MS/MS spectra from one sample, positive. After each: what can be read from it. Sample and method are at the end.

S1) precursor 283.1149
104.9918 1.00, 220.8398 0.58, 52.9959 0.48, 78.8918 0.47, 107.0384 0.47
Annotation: Best ion formula, uncertain: C12H20NaO6+. Another ion of the same compound would help confirm this. Some main peaks are unassigned, so the spectrum may be mixed. The spectrum may be mixed. It comes off at 1721 s. CE 30.

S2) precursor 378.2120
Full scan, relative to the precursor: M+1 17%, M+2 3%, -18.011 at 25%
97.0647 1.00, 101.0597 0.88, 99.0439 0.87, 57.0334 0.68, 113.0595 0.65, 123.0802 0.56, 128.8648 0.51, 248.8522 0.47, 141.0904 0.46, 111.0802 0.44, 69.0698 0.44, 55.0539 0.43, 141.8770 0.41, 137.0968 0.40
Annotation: C17H32NO8+; most likely C17H28O8 as [M+NH4]+. No structure assigned. Confidence 0.88. It comes off at 1703 s. CE 30.
Candidates for C17H28O8 [M+NH4]+, with the chance of each: C(OCC(COCC1CO1)(COCC1CO1)COCC1CO1)C1CO1 (20%); CCC(=O)OCC(COC(=O)CC)(COC(=O)CC)COC(=O)CC (5%); not listed (75%)
Fragment ions: 55.0539 C4H7+; 57.0334 C3H5O+; 69.0698 C5H9+; 97.0647 C6H9O+; 99.0439 C5H7O2+; 101.0597 C5H9O2+; 111.0802 C7H11O+; 113.0595 C6H9O2+; 123.0802 C8H11O+; 141.0904 C8H13O2+

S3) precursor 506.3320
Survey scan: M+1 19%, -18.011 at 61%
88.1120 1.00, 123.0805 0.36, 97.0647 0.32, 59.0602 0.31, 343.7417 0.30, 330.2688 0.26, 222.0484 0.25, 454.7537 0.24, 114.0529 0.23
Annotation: Small ions: 123.0805 C8H11O+, 97.0647 C6H9O+, 88.1120 C5H14N+, 59.0602 C2H7N2+. It comes off at 1629 s. CE 30.

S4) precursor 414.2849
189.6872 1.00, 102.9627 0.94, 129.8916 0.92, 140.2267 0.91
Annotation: Best ion formula, uncertain: C22H40NO6+. Another ion of the same compound would help confirm this. Some main peaks are unassigned, so the spectrum may be mixed. The spectrum may be mixed. It comes off at 1683 s. CE 30.

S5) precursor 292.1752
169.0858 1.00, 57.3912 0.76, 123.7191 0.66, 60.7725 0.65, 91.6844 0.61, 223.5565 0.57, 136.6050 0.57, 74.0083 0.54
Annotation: Best ion formula, uncertain: C13H26NO6+. Another ion of the same compound would help confirm this. Some main peaks are unassigned, so the spectrum may be mixed. The spectrum may be mixed. It comes off at 1660 s. CE 30.

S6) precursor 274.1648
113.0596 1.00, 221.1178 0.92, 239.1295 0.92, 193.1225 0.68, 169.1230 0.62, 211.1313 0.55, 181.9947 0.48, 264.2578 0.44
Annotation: Best ion formula, uncertain: C13H24NO5+. This scan alone may not settle the call. The spectrum may be mixed. It comes off at 1660 s. CE 30.

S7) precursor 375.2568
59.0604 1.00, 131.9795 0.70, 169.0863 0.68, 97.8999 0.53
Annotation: Best ion formula, uncertain: C19H36NO6+. What was isolated is the M+1 isotope of that ion. The spectrum may be mixed. It comes off at 1643 s. CE 30.

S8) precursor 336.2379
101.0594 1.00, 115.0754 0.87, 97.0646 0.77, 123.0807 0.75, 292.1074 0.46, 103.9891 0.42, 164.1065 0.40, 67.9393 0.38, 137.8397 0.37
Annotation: Best ion formula, uncertain: C16H34NO6+. Confidence 0.84. The spectrum may be mixed. It comes off at 1651 s. CE 30.
Fragment ions: 97.0646 C6H9O+; 101.0594 C5H9O2+; 115.0754 C6H11O2+; 123.0807 C8H11O+; 164.1065 C10H14NO+

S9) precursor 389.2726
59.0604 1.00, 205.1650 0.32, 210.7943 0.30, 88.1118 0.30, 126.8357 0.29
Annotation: Best ion formula, uncertain: C20H38NO6+. What was isolated is the M+1 isotope of that ion. The spectrum may be mixed. It comes off at 1627 s. CE 30.

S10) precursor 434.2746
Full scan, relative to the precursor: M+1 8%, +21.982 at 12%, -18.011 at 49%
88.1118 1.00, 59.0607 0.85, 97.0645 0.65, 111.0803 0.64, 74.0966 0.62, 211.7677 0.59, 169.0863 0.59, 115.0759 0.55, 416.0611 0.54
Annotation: Best ion formula, uncertain: C21H40NO8+. Another ion of the same compound would help confirm this. Confidence 0.70. It comes off at 1624 s. CE 30.
Fragment ions: 74.0966 C4H12N+; 88.1118 C5H14N+; 97.0645 C6H9O+; 111.0803 C7H11O+; 115.0759 C6H11O2+; 169.0863 C9H13O3+

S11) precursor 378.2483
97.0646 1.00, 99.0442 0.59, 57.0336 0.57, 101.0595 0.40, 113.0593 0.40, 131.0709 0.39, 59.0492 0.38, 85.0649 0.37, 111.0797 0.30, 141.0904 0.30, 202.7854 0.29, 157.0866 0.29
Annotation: C18H36NO7+; most likely C18H32O7 as [M+NH4]+. No structure assigned. Confidence 0.84. The spectrum may be mixed. It comes off at 1662 s. CE 30.
Fragment ions: 57.0336 C3H5O+; 59.0492 C3H7O+; 85.0649 C5H9O+; 97.0646 C6H9O+; 99.0442 C5H7O2+; 101.0595 C5H9O2+; 111.0797 C7H11O+; 113.0593 C6H9O2+; 131.0709 C6H11O3+; 141.0904 C8H13O2+

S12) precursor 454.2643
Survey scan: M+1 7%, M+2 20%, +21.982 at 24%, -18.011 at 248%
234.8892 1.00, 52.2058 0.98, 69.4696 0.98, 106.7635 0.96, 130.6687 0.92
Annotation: Best ion formula, uncertain: C20H40NO10+. Another ion of the same compound would help confirm this. Some main peaks are unassigned, so the spectrum may be mixed. It comes off at 1632 s. CE 30.

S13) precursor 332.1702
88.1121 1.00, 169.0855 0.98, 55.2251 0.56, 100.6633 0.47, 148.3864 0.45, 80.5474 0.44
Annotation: Best ion formula, uncertain: C15H26NO7+. Confidence 0.66. The spectrum may be mixed. It comes off at 1674 s. CE 30.
Fragment ions: 88.1121 C5H14N+; 169.0855 C9H13O3+

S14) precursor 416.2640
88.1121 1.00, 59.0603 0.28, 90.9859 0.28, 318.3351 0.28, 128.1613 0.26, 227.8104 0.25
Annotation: Small ions: 88.1121 C5H14N+, 59.0603 C2H7N2+. The spectrum may be mixed. It comes off at 1667 s. CE 30.

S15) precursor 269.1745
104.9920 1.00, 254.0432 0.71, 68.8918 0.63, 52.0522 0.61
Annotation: Best ion formula, uncertain: C15H25O4+. Another ion of the same compound would help confirm this. Some main peaks are unassigned, so the spectrum may be mixed. The spectrum may be mixed. It comes off at 1709 s. CE 30.

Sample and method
MS platform: Thermo Orbitrap ID-X Tribrid
Study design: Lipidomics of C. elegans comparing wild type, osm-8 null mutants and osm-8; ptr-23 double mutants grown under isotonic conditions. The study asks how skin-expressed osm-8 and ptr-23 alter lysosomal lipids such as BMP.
Method: positive mode lipidomics, C18
Run type: pooled QC
This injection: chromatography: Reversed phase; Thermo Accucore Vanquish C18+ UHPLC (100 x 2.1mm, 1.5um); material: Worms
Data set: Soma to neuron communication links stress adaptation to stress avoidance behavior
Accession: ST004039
